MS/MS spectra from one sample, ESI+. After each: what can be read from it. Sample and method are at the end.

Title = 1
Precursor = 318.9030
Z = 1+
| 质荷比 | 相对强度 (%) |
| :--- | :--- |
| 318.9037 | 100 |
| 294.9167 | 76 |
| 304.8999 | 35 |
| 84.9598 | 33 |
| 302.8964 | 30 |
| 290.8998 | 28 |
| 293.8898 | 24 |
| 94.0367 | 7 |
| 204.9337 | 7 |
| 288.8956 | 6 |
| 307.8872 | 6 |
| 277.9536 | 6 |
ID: Reads as inorganic or metal-containing ion. Eluted at 0.4 min.

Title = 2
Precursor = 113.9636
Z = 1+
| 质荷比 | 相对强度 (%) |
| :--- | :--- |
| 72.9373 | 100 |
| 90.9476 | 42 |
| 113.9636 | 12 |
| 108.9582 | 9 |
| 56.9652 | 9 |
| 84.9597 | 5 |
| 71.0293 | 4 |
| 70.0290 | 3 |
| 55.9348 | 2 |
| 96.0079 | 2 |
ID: Likely iron adduct ion: FeC2H4NO+. Eluted at 0.4 min.

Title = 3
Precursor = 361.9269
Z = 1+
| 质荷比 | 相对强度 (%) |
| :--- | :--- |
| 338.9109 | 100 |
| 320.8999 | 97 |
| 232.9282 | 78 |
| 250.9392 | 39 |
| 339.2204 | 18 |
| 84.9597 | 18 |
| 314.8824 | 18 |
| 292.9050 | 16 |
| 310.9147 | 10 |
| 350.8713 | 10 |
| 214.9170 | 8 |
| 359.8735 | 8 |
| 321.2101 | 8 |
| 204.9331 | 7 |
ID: Reads as inorganic or metal-containing ion. Eluted at 0.4 min.

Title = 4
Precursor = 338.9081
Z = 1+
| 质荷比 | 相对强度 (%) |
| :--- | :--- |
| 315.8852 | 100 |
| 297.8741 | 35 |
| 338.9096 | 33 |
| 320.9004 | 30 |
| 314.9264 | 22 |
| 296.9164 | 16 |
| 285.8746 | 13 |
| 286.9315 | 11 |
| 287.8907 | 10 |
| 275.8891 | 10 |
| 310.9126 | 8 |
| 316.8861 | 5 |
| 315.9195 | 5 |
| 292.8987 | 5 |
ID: Reads as inorganic or metal-containing ion. Eluted at 0.4 min.

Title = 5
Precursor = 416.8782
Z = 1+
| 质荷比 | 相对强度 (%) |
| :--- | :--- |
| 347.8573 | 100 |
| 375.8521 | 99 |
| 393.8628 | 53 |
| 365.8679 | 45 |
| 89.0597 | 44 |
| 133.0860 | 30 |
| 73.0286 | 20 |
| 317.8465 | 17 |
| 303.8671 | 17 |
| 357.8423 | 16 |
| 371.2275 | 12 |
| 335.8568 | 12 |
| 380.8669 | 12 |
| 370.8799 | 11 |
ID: Reads as inorganic or metal-containing ion. Eluted at 0.5 min.

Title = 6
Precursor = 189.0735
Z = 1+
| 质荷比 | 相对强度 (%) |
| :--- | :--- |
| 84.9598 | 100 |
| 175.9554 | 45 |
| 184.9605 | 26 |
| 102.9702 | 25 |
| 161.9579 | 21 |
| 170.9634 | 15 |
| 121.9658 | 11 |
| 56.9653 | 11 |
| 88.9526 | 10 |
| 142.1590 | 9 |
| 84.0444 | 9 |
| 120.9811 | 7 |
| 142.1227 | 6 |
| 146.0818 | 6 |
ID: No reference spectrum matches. Formula: undetermined. Small ions: 84.0444 C4H6NO+. Eluted at 0.5 min.

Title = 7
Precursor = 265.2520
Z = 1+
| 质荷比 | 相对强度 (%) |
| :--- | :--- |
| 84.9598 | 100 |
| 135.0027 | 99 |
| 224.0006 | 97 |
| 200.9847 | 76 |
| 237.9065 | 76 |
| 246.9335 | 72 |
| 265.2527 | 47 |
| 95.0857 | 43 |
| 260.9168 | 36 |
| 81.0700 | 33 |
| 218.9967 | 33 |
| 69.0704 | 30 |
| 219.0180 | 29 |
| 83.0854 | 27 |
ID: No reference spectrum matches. Formula: undetermined. Small ions: 95.0857 C7H11+, 83.0854 C6H11+, 81.0700 C6H9+, 69.0704 C5H9+. Eluted at 0.5 min.

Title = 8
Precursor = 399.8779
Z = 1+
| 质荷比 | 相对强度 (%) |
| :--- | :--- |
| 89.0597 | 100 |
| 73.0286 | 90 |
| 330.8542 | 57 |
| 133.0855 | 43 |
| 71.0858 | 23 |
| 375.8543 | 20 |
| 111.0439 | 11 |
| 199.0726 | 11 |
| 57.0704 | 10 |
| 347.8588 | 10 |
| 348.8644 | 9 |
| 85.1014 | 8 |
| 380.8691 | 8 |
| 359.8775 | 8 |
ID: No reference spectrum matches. Formula: undetermined. Small ions: 89.0597 C4H9O2+, 85.1014 C6H13+, 73.0286 C3H5O2+, 71.0858 C5H11+, 57.0704 C4H9+. Eluted at 0.5 min.

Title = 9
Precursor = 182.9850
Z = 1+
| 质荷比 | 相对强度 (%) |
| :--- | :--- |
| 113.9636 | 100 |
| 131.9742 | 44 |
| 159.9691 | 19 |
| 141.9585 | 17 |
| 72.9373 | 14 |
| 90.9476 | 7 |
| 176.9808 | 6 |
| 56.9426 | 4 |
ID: Reads as inorganic or metal-containing ion. Eluted at 0.6 min.

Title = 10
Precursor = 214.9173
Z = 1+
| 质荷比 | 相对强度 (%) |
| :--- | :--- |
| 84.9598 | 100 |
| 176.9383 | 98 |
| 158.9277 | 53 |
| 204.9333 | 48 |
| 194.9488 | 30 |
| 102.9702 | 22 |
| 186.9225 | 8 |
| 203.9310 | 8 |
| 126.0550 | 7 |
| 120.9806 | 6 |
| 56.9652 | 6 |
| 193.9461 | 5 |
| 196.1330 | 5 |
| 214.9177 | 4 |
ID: Reads as inorganic or metal-containing ion. Eluted at 0.6 min.

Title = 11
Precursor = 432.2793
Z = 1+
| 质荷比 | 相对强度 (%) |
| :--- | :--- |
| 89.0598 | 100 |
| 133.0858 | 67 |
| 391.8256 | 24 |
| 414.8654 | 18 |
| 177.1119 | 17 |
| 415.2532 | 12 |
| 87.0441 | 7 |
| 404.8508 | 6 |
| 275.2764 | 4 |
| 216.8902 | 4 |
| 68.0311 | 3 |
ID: Likely Nonaethylene glycol, OCCOCCOCCOCCOCCOCCOCCOCCOCCO (C18H38O10, [M+NH4]+). Class: Organooxygen compounds. Eluted at 0.6 min.
Possible structures for C18H38O10 [M+NH4]+ (probability): Nonaethylene glycol, OCCOCCOCCOCCOCCOCCOCCOCCOCCO, p=85%; none of these, p=15%
Annotated peaks: 415.2532 C18H39O10+ (loss of NH3); 177.1119 C8H17O4+ (*CCOCCOCCOCCO); 133.0858 C6H13O3+ (*CCOCCOCCO); 89.0598 C4H9O2+ (*CCOCCO); 87.0441 C4H7O2+

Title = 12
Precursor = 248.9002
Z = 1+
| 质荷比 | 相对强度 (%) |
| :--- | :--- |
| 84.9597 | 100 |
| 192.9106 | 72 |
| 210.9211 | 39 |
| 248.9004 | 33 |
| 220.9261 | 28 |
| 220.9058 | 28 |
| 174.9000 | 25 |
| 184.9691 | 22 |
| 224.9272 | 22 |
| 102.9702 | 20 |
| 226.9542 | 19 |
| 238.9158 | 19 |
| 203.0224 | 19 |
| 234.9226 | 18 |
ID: Reads as inorganic or metal-containing ion. Eluted at 0.6 min.

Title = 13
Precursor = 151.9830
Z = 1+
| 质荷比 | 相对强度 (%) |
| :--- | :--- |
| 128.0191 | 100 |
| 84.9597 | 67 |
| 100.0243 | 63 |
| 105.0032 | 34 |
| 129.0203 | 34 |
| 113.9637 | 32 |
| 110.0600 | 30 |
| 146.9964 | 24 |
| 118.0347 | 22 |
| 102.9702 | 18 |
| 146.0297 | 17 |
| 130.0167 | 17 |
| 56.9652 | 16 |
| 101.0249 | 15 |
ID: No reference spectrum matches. Formula: undetermined. Eluted at 0.6 min.

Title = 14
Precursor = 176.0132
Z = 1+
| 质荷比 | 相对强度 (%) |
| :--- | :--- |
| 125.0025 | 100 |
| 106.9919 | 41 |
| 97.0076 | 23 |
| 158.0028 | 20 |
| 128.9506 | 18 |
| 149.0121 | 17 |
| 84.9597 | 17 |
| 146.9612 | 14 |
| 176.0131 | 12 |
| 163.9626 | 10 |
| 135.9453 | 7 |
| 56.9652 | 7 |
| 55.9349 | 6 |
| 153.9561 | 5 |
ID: Likely calcium adduct ion: CaC6H6N3O+. Eluted at 0.6 min.

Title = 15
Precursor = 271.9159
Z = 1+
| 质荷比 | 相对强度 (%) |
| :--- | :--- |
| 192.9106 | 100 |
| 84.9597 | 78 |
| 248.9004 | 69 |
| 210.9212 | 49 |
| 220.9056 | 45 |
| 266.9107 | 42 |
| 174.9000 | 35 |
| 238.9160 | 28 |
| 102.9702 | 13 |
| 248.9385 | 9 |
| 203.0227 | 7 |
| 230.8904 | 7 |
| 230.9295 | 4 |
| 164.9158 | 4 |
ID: Reads as inorganic or metal-containing ion. Eluted at 0.6 min.

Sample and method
MS platform: Q Exactive
Study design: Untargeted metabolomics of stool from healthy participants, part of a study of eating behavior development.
Method: C18 RP-UHPLC, Q Exactive, positive mode
Run type: blank
Dataset: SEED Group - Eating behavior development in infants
Tags: Metabolomics
